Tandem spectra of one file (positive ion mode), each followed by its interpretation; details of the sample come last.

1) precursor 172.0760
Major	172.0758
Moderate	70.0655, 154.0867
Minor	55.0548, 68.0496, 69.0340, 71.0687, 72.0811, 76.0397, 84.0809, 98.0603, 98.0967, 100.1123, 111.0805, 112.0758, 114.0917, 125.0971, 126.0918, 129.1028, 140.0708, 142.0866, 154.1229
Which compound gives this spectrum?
Tentative composition C11H10NO+. This ion alone may not settle the call. Retention 0.8 min.

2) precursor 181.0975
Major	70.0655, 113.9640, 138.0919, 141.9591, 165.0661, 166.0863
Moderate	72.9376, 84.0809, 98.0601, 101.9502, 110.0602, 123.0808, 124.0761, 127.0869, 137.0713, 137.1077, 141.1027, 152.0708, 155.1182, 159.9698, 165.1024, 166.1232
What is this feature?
Composition C9H13N2O2+; not identified further. This scan alone may not settle the call. Estimated probability 0.96. Retention 0.8 min.
Assigned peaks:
- m/z 70.0655 C4H8N+ (loss of C5H5NO2)
- m/z 84.0809 C5H10N+ (loss of C4H3NO2)
- m/z 98.0601 C5H8NO+ (loss of C4H5NO)
- m/z 110.0602 C6H8NO+ (loss of C3H5NO)
- m/z 123.0808 C8H11O+ (loss of CH2N2O)
- m/z 124.0761 C7H10NO+ (loss of C2H3NO)
- m/z 127.0869 C6H11N2O+ (loss of C3H2O)
- m/z 137.0713 C7H9N2O+ (loss of C2H4O)
- m/z 137.1077 C8H13N2+ (loss of CO2)
- m/z 138.0919 C8H12NO+ (loss of HNCO)
- m/z 152.0708 C8H10NO2+ (loss of CH3N)
- m/z 165.0661 C8H9N2O2+ (loss of CH4)

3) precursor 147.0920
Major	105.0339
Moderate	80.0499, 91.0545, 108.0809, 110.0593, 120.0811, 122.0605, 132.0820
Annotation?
Tentative composition C9H11N2+. This scan alone may not settle the call. Much of the strong signal is not assigned to this ion. Retention 0.8 min.

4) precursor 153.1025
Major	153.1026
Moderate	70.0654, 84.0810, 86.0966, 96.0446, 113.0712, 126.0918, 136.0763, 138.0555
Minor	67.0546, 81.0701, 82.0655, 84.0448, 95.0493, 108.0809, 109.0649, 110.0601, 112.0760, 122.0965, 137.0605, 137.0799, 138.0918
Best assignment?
Composition C8H13N2O+; not identified further. Estimated probability 0.95. Retention 0.8 min.
Assigned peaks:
- m/z 67.0546 C5H7+ (loss of C3H6N2O)
- m/z 70.0654 C4H8N+ (loss of C4H5NO)
- m/z 81.0701 C6H9+ (loss of C2H4N2O)
- m/z 82.0655 C5H8N+ (loss of C3H5NO)
- m/z 84.0448 C4H6NO+ (loss of C4H7N)
- m/z 84.0810 C5H10N+ (loss of C3H3NO)
- m/z 86.0966 C5H12N+ (loss of C3HNO)
- m/z 95.0493 C6H7O+ (loss of C2H6N2)
- m/z 96.0446 C5H6NO+ (loss of C3H7N)
- m/z 108.0809 C7H10N+ (loss of CH3NO)
- m/z 109.0649 C7H9O+ (loss of CH4N2)
- m/z 110.0601 C6H8NO+ (loss of C2H5N)
- m/z 112.0760 C6H10NO+ (loss of C2H3N)
- m/z 113.0712 C5H9N2O+ (loss of C3H4)
- m/z 126.0918 C7H12NO+ (loss of HCN)
- m/z 136.0763 C8H10NO+ (loss of NH3)
- m/z 153.1026 precursor

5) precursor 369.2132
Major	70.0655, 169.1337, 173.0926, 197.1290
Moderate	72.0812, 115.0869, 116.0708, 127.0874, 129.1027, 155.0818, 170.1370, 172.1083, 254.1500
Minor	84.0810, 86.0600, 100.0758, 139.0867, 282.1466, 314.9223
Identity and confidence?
[M+H]+ of C17H28N4O5; probably Pro-Val-Gly-Pro, CC(C)C(NC(=O)C1CCCN1)C(=O)NCC(=O)N1CCCC1C(=O)O or a near isomer. Likely class: Polypeptides. Estimated probability 0.73. Retention 0.8 min.
Chance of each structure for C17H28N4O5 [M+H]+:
- Pro-Val-Gly-Pro, CC(C)C(NC(=O)C1CCCN1)C(=O)NCC(=O)N1CCCC1C(=O)O, p=73%
- other, p=27%
Assigned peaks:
- m/z 70.0655 C4H8N+
- m/z 72.0812 C4H10N+
- m/z 115.0869 C5H11N2O+
- m/z 116.0708 C5H10NO2+
- m/z 127.0874 C6H11N2O+
- m/z 129.1027 C6H13N2O+
- m/z 155.0818 C7H11N2O2+
- m/z 169.1337 C9H17N2O+
- m/z 172.1083 C7H14N3O2+ (loss of C10H15NO3)
- m/z 173.0926 C7H13N2O3+ (loss of C10H16N2O2)
- m/z 197.1290 C10H17N2O2+ (loss of C7H12N2O3)
- m/z 254.1500 C12H20N3O3+ (loss of C5H9NO2)

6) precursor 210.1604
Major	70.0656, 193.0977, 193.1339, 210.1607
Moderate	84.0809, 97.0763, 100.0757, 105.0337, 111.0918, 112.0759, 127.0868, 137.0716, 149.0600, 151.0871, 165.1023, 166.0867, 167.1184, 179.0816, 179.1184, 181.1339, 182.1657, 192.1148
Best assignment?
Tentative composition C11H20N3O+. This scan alone may not settle the call. Estimated probability 0.89. Retention 0.8 min.
Assigned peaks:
- m/z 70.0656 C4H8N+ (loss of C7H12N2O)
- m/z 84.0809 C5H10N+ (loss of C6H10N2O)
- m/z 97.0763 C5H9N2+ (loss of C6H11NO)
- m/z 100.0757 C5H10NO+ (loss of C6H10N2)
- m/z 105.0337 C7H5O+ (loss of C4H15N3)
- m/z 111.0918 C6H11N2+ (loss of C5H9NO)
- m/z 112.0759 C6H10NO+ (loss of C5H10N2)
- m/z 127.0868 C6H11N2O+ (loss of C5H9N)
- m/z 137.0716 C7H9N2O+ (loss of C4H11N)
- m/z 151.0871 C8H11N2O+ (loss of C3H9N)
- m/z 165.1023 C9H13N2O+ (loss of C2H7N)
- m/z 167.1184 C9H15N2O+ (loss of C2H5N)
- m/z 179.1184 C10H15N2O+ (loss of CH5N)
- m/z 181.1339 C10H17N2O+ (loss of CH3N)
- m/z 182.1657 C10H20N3+ (loss of CO)
- m/z 193.1339 C11H17N2O+ (loss of NH3)
- m/z 210.1607 precursor

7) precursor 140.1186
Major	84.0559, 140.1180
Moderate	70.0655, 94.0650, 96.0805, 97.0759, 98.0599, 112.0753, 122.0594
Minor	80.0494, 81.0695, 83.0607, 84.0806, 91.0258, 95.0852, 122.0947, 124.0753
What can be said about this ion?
C7H14N3+; most likely C7H13N3 as [M+H]+. No structure assigned. Estimated probability 0.87. Retention 0.9 min.
Assigned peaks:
- m/z 70.0655 C4H8N+ (loss of C3H6N2)
- m/z 80.0494 C5H6N+ (loss of C2H8N2)
- m/z 81.0695 C6H9+ (loss of CH5N3)
- m/z 83.0607 C4H7N2+ (loss of C3H7N)
- m/z 84.0559 C3H6N3+ (loss of C4H8)
- m/z 84.0806 C5H10N+ (loss of C2H4N2)
- m/z 94.0650 C6H8N+ (loss of CH6N2)
- m/z 96.0805 C6H10N+ (loss of CH4N2)
- m/z 97.0759 C5H9N2+ (loss of C2H5N)
- m/z 140.1180 precursor

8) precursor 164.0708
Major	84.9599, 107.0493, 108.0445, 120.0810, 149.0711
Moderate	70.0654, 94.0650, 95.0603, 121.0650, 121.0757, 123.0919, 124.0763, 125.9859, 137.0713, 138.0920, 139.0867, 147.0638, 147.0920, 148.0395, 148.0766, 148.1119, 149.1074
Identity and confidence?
Composition C9H10NO2+; not identified further. This scan alone may not settle the call. Much of the strong signal is not assigned to this ion. Retention 0.9 min.

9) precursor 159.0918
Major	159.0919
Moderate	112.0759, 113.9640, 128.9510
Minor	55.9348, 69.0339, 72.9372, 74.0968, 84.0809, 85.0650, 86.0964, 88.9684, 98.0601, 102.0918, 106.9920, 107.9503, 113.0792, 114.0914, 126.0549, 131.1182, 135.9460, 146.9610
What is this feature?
Tentative composition C10H11N2+. This scan alone may not settle the call. Retention 0.9 min.

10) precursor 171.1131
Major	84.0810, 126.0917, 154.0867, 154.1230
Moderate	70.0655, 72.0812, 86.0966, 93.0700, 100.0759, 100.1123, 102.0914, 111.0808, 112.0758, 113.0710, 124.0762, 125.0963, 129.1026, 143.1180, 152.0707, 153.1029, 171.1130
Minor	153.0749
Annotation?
C8H15N2O2+; most likely C8H14N2O2 as [M+H]+. No structure assigned. Estimated probability 0.71. Retention 0.9 min.
Assigned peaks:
- m/z 70.0655 C4H8N+ (loss of C4H7NO2)
- m/z 72.0812 C4H10N+ (loss of C4H5NO2)
- m/z 84.0810 C5H10N+ (loss of C3H5NO2)
- m/z 86.0966 C5H12N+ (loss of C3H3NO2)
- m/z 93.0700 C7H9+ (loss of CH6N2O2)
- m/z 100.0759 C5H10NO+ (loss of C3H5NO)
- m/z 100.1123 C6H14N+ (loss of C2HNO2)
- m/z 102.0914 C5H12NO+ (loss of C3H3NO)
- m/z 111.0808 C7H11O+ (loss of CH4N2O)
- m/z 112.0758 C6H10NO+ (loss of C2H5NO)
- m/z 113.0710 C5H9N2O+ (loss of C3H6O)
- m/z 124.0762 C7H10NO+ (loss of CH5NO)
- m/z 126.0917 C7H12NO+ (loss of CH3NO)
- m/z 129.1026 C6H13N2O+ (loss of C2H2O)
- m/z 143.1180 C7H15N2O+ (loss of CO)
- m/z 153.1029 C8H13N2O+ (loss of H2O)
- m/z 154.0867 C8H12NO2+ (loss of NH3)
- m/z 171.1130 precursor

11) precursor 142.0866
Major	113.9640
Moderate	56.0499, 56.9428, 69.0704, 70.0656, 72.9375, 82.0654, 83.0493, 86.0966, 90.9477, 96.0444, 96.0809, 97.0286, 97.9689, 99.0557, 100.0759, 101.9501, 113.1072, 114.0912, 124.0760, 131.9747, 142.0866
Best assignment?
C7H12NO2+; most likely C7H11NO2 as [M+H]+. No structure assigned. Much of the strong signal is not assigned to this ion. Retention 0.9 min.

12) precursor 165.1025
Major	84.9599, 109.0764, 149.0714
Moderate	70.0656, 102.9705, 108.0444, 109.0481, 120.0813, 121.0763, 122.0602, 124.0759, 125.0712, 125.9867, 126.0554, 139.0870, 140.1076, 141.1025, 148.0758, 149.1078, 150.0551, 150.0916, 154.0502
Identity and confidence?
Composition C9H13N2O+; not identified further. This scan alone may not settle the call. Retention 0.9 min.

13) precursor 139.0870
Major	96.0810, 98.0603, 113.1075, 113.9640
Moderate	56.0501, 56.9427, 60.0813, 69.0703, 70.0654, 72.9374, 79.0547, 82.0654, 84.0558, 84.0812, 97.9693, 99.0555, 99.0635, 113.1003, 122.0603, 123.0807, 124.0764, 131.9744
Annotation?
Tentative composition C7H11N2O+. Estimated probability 0.54. Retention 0.9 min.
Assigned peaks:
- m/z 56.0501 C3H6N+ (loss of C4H5NO)
- m/z 69.0703 C5H9+ (loss of C2H2N2O)
- m/z 70.0654 C4H8N+ (loss of C3H3NO)
- m/z 79.0547 C6H7+ (loss of CH4N2O)
- m/z 82.0654 C5H8N+ (loss of C2H3NO)
- m/z 84.0812 C5H10N+ (loss of C2HNO)
- m/z 96.0810 C6H10N+ (loss of HNCO)
- m/z 98.0603 C5H8NO+ (loss of C2H3N)
- m/z 99.0555 C4H7N2O+ (loss of C3H4)
- m/z 122.0603 C7H8NO+ (loss of NH3)

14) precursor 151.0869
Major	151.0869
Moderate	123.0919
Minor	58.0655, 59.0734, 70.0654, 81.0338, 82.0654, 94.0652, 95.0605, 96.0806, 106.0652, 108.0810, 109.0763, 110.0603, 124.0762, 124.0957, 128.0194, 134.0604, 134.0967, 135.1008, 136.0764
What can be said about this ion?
C8H11N2O+; most likely C8H10N2O as [M+H]+. No structure assigned. Estimated probability 0.85. Retention 0.9 min.
Assigned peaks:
- m/z 58.0655 C3H8N+ (loss of C5H3NO)
- m/z 70.0654 C4H8N+ (loss of C4H3NO)
- m/z 81.0338 C5H5O+ (loss of C3H6N2)
- m/z 82.0654 C5H8N+ (loss of C3H3NO)
- m/z 94.0652 C6H8N+ (loss of C2H3NO)
- m/z 95.0605 C5H7N2+ (loss of C3H4O)
- m/z 96.0806 C6H10N+ (loss of C2HNO)
- m/z 106.0652 C7H8N+ (loss of CH3NO)
- m/z 108.0810 C7H10N+ (loss of HNCO)
- m/z 109.0763 C6H9N2+ (loss of C2H2O)
- m/z 110.0603 C6H8NO+ (loss of C2H3N)
- m/z 123.0919 C7H11N2+ (loss of CO)
- m/z 124.0762 C7H10NO+ (loss of HCN)
- m/z 134.0604 C8H8NO+ (loss of NH3)
- m/z 151.0869 precursor

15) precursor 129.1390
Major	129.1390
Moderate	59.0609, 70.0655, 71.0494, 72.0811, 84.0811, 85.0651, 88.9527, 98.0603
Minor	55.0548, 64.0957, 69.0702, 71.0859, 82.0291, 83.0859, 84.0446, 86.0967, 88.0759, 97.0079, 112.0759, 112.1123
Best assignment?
C7H17N2+; most likely C7H16N2 as [M+H]+. No structure assigned. Estimated probability 0.84. Retention 0.9 min.
Assigned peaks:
- m/z 55.0548 C4H7+ (loss of C3H10N2)
- m/z 59.0609 C2H7N2+ (loss of C5H10)
- m/z 69.0702 C5H9+ (loss of C2H8N2)
- m/z 70.0655 C4H8N+ (loss of C3H9N)
- m/z 71.0859 C5H11+ (loss of C2H6N2)
- m/z 72.0811 C4H10N+ (loss of C3H7N)
- m/z 83.0859 C6H11+ (loss of CH6N2)
- m/z 84.0811 C5H10N+ (loss of C2H7N)
- m/z 86.0967 C5H12N+ (loss of C2H5N)
- m/z 112.1123 C7H14N+ (loss of NH3)
- m/z 129.1390 precursor

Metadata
Source: Homo sapiens
MS platform: Q Exactive
Method: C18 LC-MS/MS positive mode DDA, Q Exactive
Treatment: hydrogen peroxide bleaching
Material: tooth crown (enamel and dentin)
Study: phase 3 300 human teeth samples
Keywords: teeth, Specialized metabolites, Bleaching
